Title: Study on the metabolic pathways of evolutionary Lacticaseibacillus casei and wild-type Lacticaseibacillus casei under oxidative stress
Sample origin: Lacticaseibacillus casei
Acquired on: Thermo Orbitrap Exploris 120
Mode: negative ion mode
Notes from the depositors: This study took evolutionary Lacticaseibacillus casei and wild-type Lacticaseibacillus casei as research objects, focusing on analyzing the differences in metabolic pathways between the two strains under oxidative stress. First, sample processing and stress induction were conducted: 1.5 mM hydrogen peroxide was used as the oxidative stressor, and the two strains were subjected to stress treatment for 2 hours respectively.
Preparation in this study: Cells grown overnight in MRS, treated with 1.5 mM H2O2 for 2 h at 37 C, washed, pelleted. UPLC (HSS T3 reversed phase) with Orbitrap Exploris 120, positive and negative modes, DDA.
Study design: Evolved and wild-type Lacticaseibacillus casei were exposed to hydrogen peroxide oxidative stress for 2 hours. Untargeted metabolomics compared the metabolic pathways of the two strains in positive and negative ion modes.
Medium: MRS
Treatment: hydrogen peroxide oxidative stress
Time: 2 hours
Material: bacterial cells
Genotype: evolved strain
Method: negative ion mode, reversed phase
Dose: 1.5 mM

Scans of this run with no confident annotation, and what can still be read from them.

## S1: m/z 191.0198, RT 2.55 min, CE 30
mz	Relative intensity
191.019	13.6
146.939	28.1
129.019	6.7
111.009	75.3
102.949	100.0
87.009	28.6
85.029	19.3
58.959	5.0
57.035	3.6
Likely Citric acid, O=C(O)CC(O)(CC(=O)O)C(=O)O (C6H8O7, [M-H]-). The spectrum may be mixed.

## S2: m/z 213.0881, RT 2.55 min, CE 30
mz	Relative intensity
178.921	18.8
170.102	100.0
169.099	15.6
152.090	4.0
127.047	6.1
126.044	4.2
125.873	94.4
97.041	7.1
Ion formula C9H13N2O4-; adduct and structure open. A better scan would help confirm this. Much of the strong signal is not assigned to this ion.

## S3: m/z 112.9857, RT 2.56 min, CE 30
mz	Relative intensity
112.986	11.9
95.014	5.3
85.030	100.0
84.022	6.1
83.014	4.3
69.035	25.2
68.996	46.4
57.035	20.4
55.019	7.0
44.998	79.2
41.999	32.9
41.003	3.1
Ion formula C2F3O2-; adduct and structure open. Much of the strong signal is not assigned to this ion. The spectrum may be mixed.
